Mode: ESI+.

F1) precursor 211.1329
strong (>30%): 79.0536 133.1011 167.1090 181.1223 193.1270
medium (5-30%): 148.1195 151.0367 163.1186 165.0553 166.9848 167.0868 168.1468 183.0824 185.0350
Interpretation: The ion is C12H19O3+. Much of the strong signal is not assigned to this ion. Retention 1.7 min.

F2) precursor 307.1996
strong (>30%): 145.0288 [C9H5O2+ loss of C8H22N2O] 177.0542 [C10H9O3+ loss of C7H18N2] 307.2012 [C17H27N2O3+ precursor]
medium (5-30%): 117.0339 [C8H5O+ loss of C9H22N2O2] 123.0450 131.1531 149.0602 [C9H9O2+ loss of C8H18N2O] 159.1163 [C12H15+ loss of C5H12N2O3] 178.0581 205.1235
weak (<5%): 95.0117 119.0860 [C9H11+ loss of C8H16N2O3] 131.0849 [C10H11+ loss of C7H16N2O3] 145.0662
Interpretation: Best ion formula, uncertain: C17H27N2O3+. Confidence 0.69. Retention 1.8 min.

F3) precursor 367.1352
strong (>30%): 147.0443 [C9H7O2+] 263.1267 367.1358 [C16H24NaO8+ precursor]
medium (5-30%): 95.0844 119.0492 [C8H7O+] 148.0470 175.0387 [C10H7O3+ loss of C6H17NaO5] 177.0547 [C10H9O3+ loss of C6H15NaO5] 203.0819 207.0646 [C11H11O4+ loss of C5H13NaO4] 221.0938 305.1379 348.2746 365.2650
Interpretation: Ion C16H24NaO8+, likely [M+Na]+ of C16H24O8; structure open. Confidence 0.77. Retention 1.8 min.

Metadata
Sample origin: Citrus sinensis
Mass spectrometer: maXis 4G
Preparation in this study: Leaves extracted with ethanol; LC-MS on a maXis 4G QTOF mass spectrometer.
Method: maXis 4G LC-MS
Extract: ethanol
Material: leaf
Project: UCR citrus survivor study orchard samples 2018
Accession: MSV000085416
